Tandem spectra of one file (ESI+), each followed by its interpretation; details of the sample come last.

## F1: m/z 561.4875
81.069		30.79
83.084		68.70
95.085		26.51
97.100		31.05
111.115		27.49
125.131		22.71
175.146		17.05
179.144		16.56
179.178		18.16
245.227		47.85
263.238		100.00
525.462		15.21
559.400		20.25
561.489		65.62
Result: The ion is C36H65O4+. A better scan would help confirm this. Observed at 389 s.

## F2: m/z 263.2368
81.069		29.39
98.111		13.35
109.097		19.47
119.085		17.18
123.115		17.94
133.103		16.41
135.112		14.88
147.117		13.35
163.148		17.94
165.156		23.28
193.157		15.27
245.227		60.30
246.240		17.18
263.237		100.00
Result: The ion is C18H31O+. Possibly formed in the source. Observed at 390 s.

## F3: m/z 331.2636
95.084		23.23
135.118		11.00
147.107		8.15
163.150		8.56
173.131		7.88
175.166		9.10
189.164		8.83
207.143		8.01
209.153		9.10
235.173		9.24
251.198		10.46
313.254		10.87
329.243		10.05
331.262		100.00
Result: The ion is C22H35O2+. A better scan would help confirm this. Observed at 395 s.

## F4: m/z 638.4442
135.119		12.50
143.081		12.07
149.130		13.79
158.080		15.73 (C7H12NO3+)
161.134		14.66
187.142		14.01
201.166		20.04
215.179		12.07 (C16H23+)
240.161		10.99
321.256		15.73 (C24H33+)
339.275		18.97
414.298		100.00 (C26H40NO3+)
415.303		49.37
416.307		15.31
Result: Ion formula probably C39H60NO6+. A better scan would help confirm this. Observed at 400 s.

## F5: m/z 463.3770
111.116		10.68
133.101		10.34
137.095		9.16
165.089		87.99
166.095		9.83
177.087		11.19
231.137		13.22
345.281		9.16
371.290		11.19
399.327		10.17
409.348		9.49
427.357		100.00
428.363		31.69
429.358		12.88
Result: [M+H]+ of C29H50O4; a weak lead is Cc1c(C)c2c(c(C)c1O)CCC(C)(CCCC(C)CCCC(C)(O)CCCC(C)(C)O)O2 or something close to it. Observed at 402 s.

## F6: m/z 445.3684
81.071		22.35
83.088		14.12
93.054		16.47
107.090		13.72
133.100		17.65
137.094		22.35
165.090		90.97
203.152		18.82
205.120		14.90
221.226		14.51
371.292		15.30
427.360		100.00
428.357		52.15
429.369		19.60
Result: The ion is C29H49O3+. A better scan would help confirm this. Observed at 403 s.

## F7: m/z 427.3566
81.070		28.96 (C6H9+)
83.082		15.36
97.101		8.99 (C7H13+)
111.114		9.21
137.094		12.28
149.099		18.64
160.085		10.09
163.111		11.84 (C11H15O+)
165.090		100.00 (C10H13O2+)
177.089		11.40 (C11H13O2+)
203.106		16.22 (C13H15O2+)
205.125		9.43
399.324		11.84 (C27H43O2+)
427.354		25.88
Result: Likely formula C29H46O2 ([M+H]+, ion C29H47O2+). Observed at 404 s.
Candidates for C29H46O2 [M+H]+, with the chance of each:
- CC(C)=CCCC(C)=CCCC(C)CCCC1(C)CCc2c(C)c(O)c(C)c(C)c2O1: 14%
- Cc1c(C)c2c(c(C)c1O)CCC(C)(CCCC(C)CC=CC(C)C=CCC(C)C)O2: 10%
- CC(C)=CCCC(C)CCCC(C)=CCCC1(C)CCc2c(C)c(O)c(C)c(C)c2O1 (in silico): 3%
- none of these: 73%

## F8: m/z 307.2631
81.069		50.54 (C6H9+)
95.086		40.28 (C7H11+)
109.101		39.26 (C8H13+)
119.084		11.26
121.099		11.78
123.114		11.57
137.131		17.46
165.161		11.47
177.127		9.40 (C12H17O+)
205.156		10.13
209.155		9.50
223.172		11.88
289.261		9.50
307.264		100.00 (C20H35O2+ precursor)
Result: Tentatively the lipid FA 20:3 (C20H34O2, [M+H]+). A better scan would help confirm this. Observed at 405 s.

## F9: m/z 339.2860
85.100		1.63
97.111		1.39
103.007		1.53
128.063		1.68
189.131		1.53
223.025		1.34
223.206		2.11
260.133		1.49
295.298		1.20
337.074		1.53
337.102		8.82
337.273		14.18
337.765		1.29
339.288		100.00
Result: The ion is C19H40NaO3+. Another ion of the same compound would help confirm this. Observed at 408 s.

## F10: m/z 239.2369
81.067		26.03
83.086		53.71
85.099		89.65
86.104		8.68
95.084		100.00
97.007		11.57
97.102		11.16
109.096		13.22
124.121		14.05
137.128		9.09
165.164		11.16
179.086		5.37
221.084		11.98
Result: The ion is C16H31O+. A better scan would help confirm this. Some main peaks are unassigned, so the spectrum may be mixed. Observed at 412 s.

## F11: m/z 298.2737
75.042		4.97
83.087		14.06
99.118		8.40
100.114		5.49
117.090		6.35 (C6H13O2+)
137.131		9.95 (C10H17+)
139.108		5.15
165.164		5.49 (C12H21+)
239.225		6.69
257.211		6.52
257.248		100.00 (C16H33O2+)
258.247		19.90
265.234		6.17
275.263		19.73
Result: Ion formula probably C18H36NO2+. Observed at 414 s.

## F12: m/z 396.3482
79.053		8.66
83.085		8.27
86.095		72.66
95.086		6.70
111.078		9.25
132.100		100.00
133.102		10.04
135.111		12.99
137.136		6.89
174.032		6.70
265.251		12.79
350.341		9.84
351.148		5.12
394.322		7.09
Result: The ion is C24H46NO3+. A better scan would help confirm this. Some main peaks are unassigned, so the spectrum may be mixed. Observed at 420 s.

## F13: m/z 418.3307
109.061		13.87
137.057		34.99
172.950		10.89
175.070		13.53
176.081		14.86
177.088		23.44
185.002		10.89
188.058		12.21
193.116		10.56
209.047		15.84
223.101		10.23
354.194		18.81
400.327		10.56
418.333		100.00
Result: Ion formula probably C26H44NO3+. A better scan would help confirm this. Some main peaks are unassigned, so the spectrum may be mixed. Observed at 421 s.

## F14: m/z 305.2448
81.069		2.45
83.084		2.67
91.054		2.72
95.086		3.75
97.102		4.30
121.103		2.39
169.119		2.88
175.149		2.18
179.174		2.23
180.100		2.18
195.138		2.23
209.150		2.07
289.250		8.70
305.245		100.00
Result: The ion is C18H34NaO2+. Another ion of the same compound would help confirm this. Observed at 421 s.

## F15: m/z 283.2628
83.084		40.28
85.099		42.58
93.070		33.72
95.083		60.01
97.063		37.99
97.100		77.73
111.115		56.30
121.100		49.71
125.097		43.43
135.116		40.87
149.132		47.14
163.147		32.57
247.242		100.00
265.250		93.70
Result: The ion is C18H35O2+. A better scan would help confirm this. Some main peaks are unassigned, so the spectrum may be mixed. Observed at 421 s.

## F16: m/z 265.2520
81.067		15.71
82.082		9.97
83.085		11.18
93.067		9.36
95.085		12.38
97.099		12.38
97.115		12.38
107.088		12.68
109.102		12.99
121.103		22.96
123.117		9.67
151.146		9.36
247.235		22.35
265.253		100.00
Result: The ion is C18H33O+. Possibly formed in the source. Observed at 422 s.

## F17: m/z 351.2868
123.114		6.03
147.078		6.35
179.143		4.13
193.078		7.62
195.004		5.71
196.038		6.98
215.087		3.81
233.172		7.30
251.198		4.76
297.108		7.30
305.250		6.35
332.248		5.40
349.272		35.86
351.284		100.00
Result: Formula candidates: C22H39O3+ 0.11. Observed at 426 s.

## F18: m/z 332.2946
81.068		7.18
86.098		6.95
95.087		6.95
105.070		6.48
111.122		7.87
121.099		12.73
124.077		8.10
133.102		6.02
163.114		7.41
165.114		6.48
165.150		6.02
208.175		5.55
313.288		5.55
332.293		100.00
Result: Ion formula probably C22H38NO+. A better scan would help confirm this. Observed at 428 s.

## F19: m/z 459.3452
93.068		5.81
165.090		100.00 (C10H13O2+)
166.092		8.20
175.092		7.18
189.090		7.18 (C12H13O2+)
205.118		9.91
265.135		5.47
327.258		5.81
341.310		5.81
413.336		21.70
414.360		5.98
415.350		6.32
441.311		6.84
441.360		7.18
Result: Likely formula C29H46O4 ([M+H]+, ion C29H47O4+). Observed at 429 s.

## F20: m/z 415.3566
95.080		2.33
111.115		3.09
123.077		4.46
125.131		2.87
151.075		100.00 (C9H11O2+)
152.076		18.16
165.091		3.09
177.091		8.17 (C11H13O2+)
191.106		39.92 (C12H15O2+)
192.109		2.84
205.123		13.73 (C13H17O2+)
206.127		3.23
413.338		2.64
415.356		14.93 (C28H47O2+ precursor)
Result: Ion formula probably C28H47O2+. Observed at 430 s.
Candidates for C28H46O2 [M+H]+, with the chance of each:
- CC(C)=CCCC(C)CCCC(C)CCCC1(C)CCc2cc(O)c(C)c(C)c2O1: 28%
- CC(C)=CCCC(C)CCCC(C)CCCC1(C)CCc2c(C)c(O)cc(C)c2O1: 13%
- none of these: 59%

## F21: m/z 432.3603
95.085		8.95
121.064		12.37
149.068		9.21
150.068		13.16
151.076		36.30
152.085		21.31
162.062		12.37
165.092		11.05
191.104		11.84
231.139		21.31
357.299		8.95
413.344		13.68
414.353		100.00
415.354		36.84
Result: Low-mass fragments fit 151.076 C9H11O2+, 95.085 C7H11+. Observed at 431 s.

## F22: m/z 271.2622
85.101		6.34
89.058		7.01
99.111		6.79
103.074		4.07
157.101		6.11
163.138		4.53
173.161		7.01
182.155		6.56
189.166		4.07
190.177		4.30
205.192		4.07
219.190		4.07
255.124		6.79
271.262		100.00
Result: Ion formula probably C17H35O2+. Observed at 436 s.

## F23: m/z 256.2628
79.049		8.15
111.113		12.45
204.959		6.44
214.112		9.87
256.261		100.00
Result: Ion formula probably C16H34NO+. Observed at 436 s.

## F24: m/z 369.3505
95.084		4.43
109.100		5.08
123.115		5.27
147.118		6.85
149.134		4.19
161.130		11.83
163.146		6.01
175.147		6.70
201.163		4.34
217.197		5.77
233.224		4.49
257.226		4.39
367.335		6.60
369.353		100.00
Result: The ion is C27H45+. A better scan would help confirm this. Observed at 439 s.

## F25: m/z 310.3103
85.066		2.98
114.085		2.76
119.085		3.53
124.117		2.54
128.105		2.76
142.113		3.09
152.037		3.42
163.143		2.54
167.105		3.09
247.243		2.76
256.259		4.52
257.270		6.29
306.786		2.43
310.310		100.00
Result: Likely formula C20H39NO ([M+H]+, ion C20H40NO+). Observed at 440 s.

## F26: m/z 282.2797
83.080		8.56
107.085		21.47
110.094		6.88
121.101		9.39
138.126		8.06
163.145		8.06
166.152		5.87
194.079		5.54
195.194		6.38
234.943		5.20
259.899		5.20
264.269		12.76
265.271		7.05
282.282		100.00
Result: Formula candidates: C18H36NO+ 0.35. Neutral losses: H2O to 264.269. Observed at 443 s.

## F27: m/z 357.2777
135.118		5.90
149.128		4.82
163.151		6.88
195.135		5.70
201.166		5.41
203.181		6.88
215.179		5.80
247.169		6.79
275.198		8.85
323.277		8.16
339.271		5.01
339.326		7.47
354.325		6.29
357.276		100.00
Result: The ion is C24H37O2+. Observed at 446 s.

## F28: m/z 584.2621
195.092		13.49 (C12H16Cl+)
209.083		8.94 (C11H14ClN2+)
211.089		18.95 (C12H16ClO+)
211.116		16.66
224.093		8.94
225.102		14.25 (C14H13N2O+)
239.117		10.30 (C15H15N2O+)
257.126		11.52
271.107		9.39
271.148		9.85 (C21H19+)
286.133		46.97
299.138		100.00
300.143		27.42
584.264		32.89 (C30H39ClN5O5+ precursor)
Result: Ion formula probably C30H39ClN5O5+. A better scan would help confirm this. Observed at 447 s.

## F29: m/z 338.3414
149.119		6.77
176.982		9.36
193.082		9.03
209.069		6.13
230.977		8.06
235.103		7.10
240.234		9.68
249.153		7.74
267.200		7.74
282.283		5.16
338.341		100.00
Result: Ion formula probably C22H44NO+. A better scan would help confirm this. Observed at 448 s.

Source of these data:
Source: Homo sapiens
Mass spectrometer: maXis
Clinical group: healthy
Extract: methanol-water (1:1)
Material: feces
Method: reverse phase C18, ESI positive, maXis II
Title: twin study
